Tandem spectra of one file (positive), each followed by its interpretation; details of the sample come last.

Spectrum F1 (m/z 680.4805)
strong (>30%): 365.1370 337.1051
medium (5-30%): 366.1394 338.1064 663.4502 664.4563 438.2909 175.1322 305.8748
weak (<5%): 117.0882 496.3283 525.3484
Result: Ion formula probably C42H67NO4P+. A better scan would help confirm this. Some main peaks are unassigned, so the spectrum may be mixed. It comes off at 6.4 min.

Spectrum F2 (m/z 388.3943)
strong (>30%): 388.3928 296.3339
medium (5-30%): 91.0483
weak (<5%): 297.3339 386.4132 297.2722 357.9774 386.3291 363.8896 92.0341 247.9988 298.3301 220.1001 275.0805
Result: Composition C27H50N+; not identified further. A better scan would help confirm this. It comes off at 7.4 min.

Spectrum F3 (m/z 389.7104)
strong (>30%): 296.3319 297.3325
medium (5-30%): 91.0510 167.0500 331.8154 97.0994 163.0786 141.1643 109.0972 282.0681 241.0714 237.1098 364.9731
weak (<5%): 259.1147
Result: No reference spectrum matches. Formula: undetermined. Low-mass fragments fit 141.1643 C10H21+, 97.0994 C7H13+. It comes off at 6.4 min.

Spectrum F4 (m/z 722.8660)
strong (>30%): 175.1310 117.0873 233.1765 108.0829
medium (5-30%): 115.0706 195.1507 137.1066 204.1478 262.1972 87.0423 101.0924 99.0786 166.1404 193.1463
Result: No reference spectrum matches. Formula: undetermined. Low-mass fragments fit 87.0423 C4H7O2+. It comes off at 6.1 min.

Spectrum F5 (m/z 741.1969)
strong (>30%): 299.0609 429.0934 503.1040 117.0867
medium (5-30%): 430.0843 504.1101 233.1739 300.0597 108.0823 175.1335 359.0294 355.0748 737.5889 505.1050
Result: Reads as siloxane background ion. A better scan would help confirm this. Confidence 0.92. It comes off at 6.5 min.

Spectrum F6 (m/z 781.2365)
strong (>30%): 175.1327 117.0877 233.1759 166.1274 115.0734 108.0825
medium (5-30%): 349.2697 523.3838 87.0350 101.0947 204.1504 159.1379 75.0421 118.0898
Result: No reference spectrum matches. Formula: undetermined. Low-mass fragments fit 75.0421 C3H7O2+. It comes off at 6.8 min.

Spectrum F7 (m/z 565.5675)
strong (>30%): 565.5643 [precursor] 310.3097 [C20H40NO+] 282.2807 [C18H36NO+]
medium (5-30%): 311.3155 283.2833 309.3283 [C20H41N2+] 299.3042 [C18H39N2O+] 327.3390 [C20H43N2O+] 281.2950 [C18H37N2+]
weak (<5%): 300.2941 209.1155
Result: Likely N-[2-(hexadecanoylamino)ethyl]octadecanamide, CCCCCCCCCCCCCCCCCC(=O)NCCNC(=O)CCCCCCCCCCCCCCC or a close isomer (C36H72N2O2, [M+H]+). Confidence 0.72. It comes off at 7.4 min.
Candidates for C36H72N2O2 [M+H]+, with the chance of each: 72% N-[2-(hexadecanoylamino)ethyl]octadecanamide, CCCCCCCCCCCCCCCCCC(=O)NCCNC(=O)CCCCCCCCCCCCCCC; 28% something else

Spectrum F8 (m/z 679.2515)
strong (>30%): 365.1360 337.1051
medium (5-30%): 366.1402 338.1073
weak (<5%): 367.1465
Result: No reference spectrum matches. Formula candidates: C40H39O10+ 0.16; C38H40NaO10+ 0.14. It comes off at 7.2 min.

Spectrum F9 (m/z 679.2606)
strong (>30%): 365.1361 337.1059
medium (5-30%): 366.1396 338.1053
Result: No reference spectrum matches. Formula candidates: C33H43O15+ 0.45. It comes off at 7.3 min.

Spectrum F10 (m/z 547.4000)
strong (>30%): 305.1388 [C17H21O5+] 306.1412
medium (5-30%): 323.1480 [C17H23O6+] 193.0117 [C9H5O5+] 113.1281
weak (<5%): 324.1616 194.0177
Result: [M+H]+ of C33H54O6; a weak lead is Tris(2-ethylhexyl)trimellitate, CCCCC(CC)COC(=O)c1ccc(C(=O)OCC(CC)CCCC)c(C(=O)OCC(CC)CCCC)c1 or something close to it. A better scan would help confirm this. Confidence 0.52. It comes off at 7.2 min.
Candidates for C33H54O6 [M+H]+, with the chance of each: 36% Tris(2-ethylhexyl)trimellitate, CCCCC(CC)COC(=O)c1ccc(C(=O)OCC(CC)CCCC)c(C(=O)OCC(CC)CCCC)c1; 16% trioctyl benzene-1,2,4-tricarboxylate, CCCCCCCCOC(=O)c1ccc(C(=O)OCCCCCCCC)c(C(=O)OCCCCCCCC)c1; 4% CCCCCC(C)COC(=O)c1ccc(C(=O)OCCC(C)CCCC)c(C(=O)OCCCCC(C)CC)c1; 3% trioctan-2-yl benzene-1,2,4-tricarboxylate, CCCCCCC(C)OC(=O)c1ccc(C(=O)OC(C)CCCCCC)c(C(=O)OC(C)CCCCCC)c1; 3% tris(2-methylheptyl) benzene-1,2,4-tricarboxylate, CCCCCC(C)COC(=O)c1ccc(C(=O)OCC(C)CCCCC)c(C(=O)OCC(C)CCCCC)c1; 38% something else

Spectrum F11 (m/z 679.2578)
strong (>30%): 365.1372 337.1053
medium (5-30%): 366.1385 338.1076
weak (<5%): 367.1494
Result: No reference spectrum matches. Formula: undetermined. It comes off at 6.2 min.

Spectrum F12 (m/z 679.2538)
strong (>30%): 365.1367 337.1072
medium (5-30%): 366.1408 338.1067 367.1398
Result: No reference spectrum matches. Formula candidates: C40H39O10+ 0.18. It comes off at 7.4 min.

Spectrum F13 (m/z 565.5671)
strong (>30%): 565.5685 [precursor] 282.2792 [C18H36NO+] 310.3110 [C20H40NO+]
medium (5-30%): 281.2952 [C18H37N2+] 283.2833 299.3055 [C18H39N2O+] 327.3388 [C20H43N2O+] 311.3128 309.3237 [C20H41N2+] 209.1155
weak (<5%): 300.3192
Result: Likely N-[2-(hexadecanoylamino)ethyl]octadecanamide, CCCCCCCCCCCCCCCCCC(=O)NCCNC(=O)CCCCCCCCCCCCCCC or a close isomer (C36H72N2O2, [M+H]+). Confidence 0.72. It comes off at 7.3 min.
Candidates for C36H72N2O2 [M+H]+, with the chance of each: 72% N-[2-(hexadecanoylamino)ethyl]octadecanamide, CCCCCCCCCCCCCCCCCC(=O)NCCNC(=O)CCCCCCCCCCCCCCC; 28% something else

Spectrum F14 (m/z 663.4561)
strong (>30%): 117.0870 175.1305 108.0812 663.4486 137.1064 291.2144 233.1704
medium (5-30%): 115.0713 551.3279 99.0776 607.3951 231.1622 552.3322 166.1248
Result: Composition C42H64O4P+; not identified further. A better scan would help confirm this. Some main peaks are unassigned, so the spectrum may be mixed. It comes off at 6.3 min.

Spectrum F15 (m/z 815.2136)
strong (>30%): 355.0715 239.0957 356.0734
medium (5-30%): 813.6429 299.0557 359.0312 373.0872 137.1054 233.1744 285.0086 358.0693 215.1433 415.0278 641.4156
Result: Reads as siloxane background ion. A better scan would help confirm this. Confidence 0.93. It comes off at 6.8 min.

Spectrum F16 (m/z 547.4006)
strong (>30%): 305.1378 [C17H21O5+]
medium (5-30%): 306.1405 323.1494 [C17H23O6+] 113.1287 193.0135 [C9H5O5+] 194.0137
Result: [M+H]+ of C33H54O6; a weak lead is Tris(2-ethylhexyl)trimellitate, CCCCC(CC)COC(=O)c1ccc(C(=O)OCC(CC)CCCC)c(C(=O)OCC(CC)CCCC)c1 or something close to it. A better scan would help confirm this. Confidence 0.52. It comes off at 7.2 min.
Candidates for C33H54O6 [M+H]+, with the chance of each: 37% Tris(2-ethylhexyl)trimellitate, CCCCC(CC)COC(=O)c1ccc(C(=O)OCC(CC)CCCC)c(C(=O)OCC(CC)CCCC)c1; 19% trioctyl benzene-1,2,4-tricarboxylate, CCCCCCCCOC(=O)c1ccc(C(=O)OCCCCCCCC)c(C(=O)OCCCCCCCC)c1; 8% tris(2-methylheptyl) benzene-1,2,4-tricarboxylate, CCCCCC(C)COC(=O)c1ccc(C(=O)OCC(C)CCCCC)c(C(=O)OCC(C)CCCCC)c1; 3% CCCCCC(C)COC(=O)c1ccc(C(=O)OCCC(C)CCCC)c(C(=O)OCCCCC(C)CC)c1; 33% something else

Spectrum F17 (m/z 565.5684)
strong (>30%): 565.5682 [precursor] 282.2801 [C18H36NO+] 310.3118 [C20H40NO+]
medium (5-30%): 327.3397 309.3286 299.3073 [C18H39N2O+] 281.2967 [C18H37N2+] 237.1137 311.3152 293.1794 209.1183
weak (<5%): 283.2851 563.4579 300.3078
Result: Likely N-[2-(hexadecanoylamino)ethyl]octadecanamide, CCCCCCCCCCCCCCCCCC(=O)NCCNC(=O)CCCCCCCCCCCCCCC or a close isomer (C36H72N2O2, [M+H]+). Confidence 0.71. It comes off at 7.4 min.
Candidates for C36H72N2O2 [M+H]+, with the chance of each: 71% N-[2-(hexadecanoylamino)ethyl]octadecanamide, CCCCCCCCCCCCCCCCCC(=O)NCCNC(=O)CCCCCCCCCCCCCCC; 29% something else

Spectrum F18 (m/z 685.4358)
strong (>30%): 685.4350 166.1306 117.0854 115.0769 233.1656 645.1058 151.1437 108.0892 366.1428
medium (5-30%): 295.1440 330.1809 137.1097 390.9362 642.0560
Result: Composition C42H63NaO4P+; not identified further. Another ion of the same compound would help confirm this. It comes off at 6.3 min.

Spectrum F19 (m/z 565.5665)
strong (>30%): 565.5671 [precursor] 310.3102 [C20H40NO+] 299.3050 [C18H39N2O+] 282.2766 [C18H36NO+]
medium (5-30%): 309.3272 [C20H41N2+] 311.3153 327.3391 [C20H43N2O+] 535.9244 283.2844 362.7659 459.9767 563.3650 328.3381 85.0981
Result: Ion formula probably C36H73N2O2+. Confidence 0.58. It comes off at 7.3 min.
Candidates for C36H72N2O2 [M+H]+, with the chance of each: 38% N-[2-(hexadecanoylamino)ethyl]octadecanamide, CCCCCCCCCCCCCCCCCC(=O)NCCNC(=O)CCCCCCCCCCCCCCC; 5% N-[4-(hexadecanoylamino)butyl]hexadecanamide, CCCCCCCCCCCCCCCC(=O)NCCCCNC(=O)CCCCCCCCCCCCCCC; 57% something else

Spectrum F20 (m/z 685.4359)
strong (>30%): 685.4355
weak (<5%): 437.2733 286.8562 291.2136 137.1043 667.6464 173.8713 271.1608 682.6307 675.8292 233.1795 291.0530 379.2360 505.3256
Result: Composition C42H63NaO4P+; not identified further. Another ion of the same compound would help confirm this. It comes off at 6.3 min.

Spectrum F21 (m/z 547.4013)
strong (>30%): 305.1364 [C17H21O5+]
medium (5-30%): 193.0089 323.1465 [C17H23O6+] 306.1454 113.1302 337.1071 298.3494 324.1668 277.1681 305.0228 524.4008
weak (<5%): 294.2981 163.0754 [C10H11O2+] 203.0280
Result: [M+H]+ of C33H54O6; a weak lead is Tris(2-ethylhexyl)trimellitate, CCCCC(CC)COC(=O)c1ccc(C(=O)OCC(CC)CCCC)c(C(=O)OCC(CC)CCCC)c1 or something close to it. Class: Benzene and substituted derivatives. Confidence 0.54. It comes off at 7.2 min.
Candidates for C33H54O6 [M+H]+, with the chance of each: 32% Tris(2-ethylhexyl)trimellitate, CCCCC(CC)COC(=O)c1ccc(C(=O)OCC(CC)CCCC)c(C(=O)OCC(CC)CCCC)c1; 19% trioctyl benzene-1,2,4-tricarboxylate, CCCCCCCCOC(=O)c1ccc(C(=O)OCCCCCCCC)c(C(=O)OCCCCCCCC)c1; 8% tris(2-methylheptyl) benzene-1,2,4-tricarboxylate, CCCCCC(C)COC(=O)c1ccc(C(=O)OCC(C)CCCCC)c(C(=O)OCC(C)CCCCC)c1; 4% CCCCCC(C)COC(=O)c1ccc(C(=O)OCCC(C)CCCC)c(C(=O)OCCCCC(C)CC)c1; 37% something else

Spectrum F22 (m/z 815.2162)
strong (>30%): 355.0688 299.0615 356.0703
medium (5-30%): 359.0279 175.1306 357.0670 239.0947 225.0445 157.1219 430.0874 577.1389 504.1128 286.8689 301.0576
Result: Reads as siloxane background ion. A better scan would help confirm this. Confidence 0.93. It comes off at 6.8 min.

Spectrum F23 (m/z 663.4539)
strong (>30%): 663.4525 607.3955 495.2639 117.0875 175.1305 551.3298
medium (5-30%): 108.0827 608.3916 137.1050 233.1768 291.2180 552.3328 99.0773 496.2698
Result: Composition C42H64O4P+; not identified further. It comes off at 6.3 min.

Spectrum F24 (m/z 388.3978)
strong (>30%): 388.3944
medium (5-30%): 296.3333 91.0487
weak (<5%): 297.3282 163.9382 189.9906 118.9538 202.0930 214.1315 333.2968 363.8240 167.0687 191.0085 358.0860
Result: Ion formula probably C27H50N+. A better scan would help confirm this. It comes off at 7.4 min.

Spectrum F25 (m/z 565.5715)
strong (>30%): 310.3104 [C20H40NO+] 565.5663 [precursor] 282.2791 [C18H36NO+]
medium (5-30%): 311.3144 309.3263 [C20H41N2+] 283.2808 327.3397 299.3082 281.2944 [C18H37N2+] 300.3238 [C19H42NO+] 301.3228 [C18H41N2O+] 281.2595 [C17H33N2O+]
weak (<5%): 328.3354 389.3218
Result: [M+H]+ of C36H72N2O2; a weak lead is N-[2-(hexadecanoylamino)ethyl]octadecanamide, CCCCCCCCCCCCCCCCCC(=O)NCCNC(=O)CCCCCCCCCCCCCCC or something close to it. A better scan would help confirm this. Confidence 0.69. It comes off at 7.3 min.
Candidates for C36H72N2O2 [M+H]+, with the chance of each: 69% N-[2-(hexadecanoylamino)ethyl]octadecanamide, CCCCCCCCCCCCCCCCCC(=O)NCCNC(=O)CCCCCCCCCCCCCCC; 31% something else

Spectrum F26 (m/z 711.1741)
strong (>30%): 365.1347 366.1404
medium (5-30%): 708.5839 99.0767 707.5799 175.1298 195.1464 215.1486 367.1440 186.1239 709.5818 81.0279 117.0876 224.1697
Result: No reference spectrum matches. Formula: undetermined. It comes off at 7.1 min.

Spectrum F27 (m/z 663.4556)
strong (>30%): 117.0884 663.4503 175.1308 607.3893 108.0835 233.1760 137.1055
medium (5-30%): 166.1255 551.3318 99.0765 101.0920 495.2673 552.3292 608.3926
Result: Composition C42H64O4P+; not identified further. A better scan would help confirm this. Some main peaks are unassigned, so the spectrum may be mixed. It comes off at 6.3 min.

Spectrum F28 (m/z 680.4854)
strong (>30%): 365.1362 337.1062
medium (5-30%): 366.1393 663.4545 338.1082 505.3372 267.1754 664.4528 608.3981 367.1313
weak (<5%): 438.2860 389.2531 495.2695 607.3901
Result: Ion formula probably C42H67NO4P+. A better scan would help confirm this. It comes off at 6.4 min.

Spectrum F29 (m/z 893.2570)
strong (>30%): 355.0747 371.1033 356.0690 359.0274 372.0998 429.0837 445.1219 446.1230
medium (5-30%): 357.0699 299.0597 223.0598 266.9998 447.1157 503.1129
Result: Reads as siloxane background ion. A better scan would help confirm this. Confidence 0.93. It comes off at 6.8 min.

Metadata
Mass spectrometer: maXis
Sample: run type: blank
Dataset: DrugMetabolism
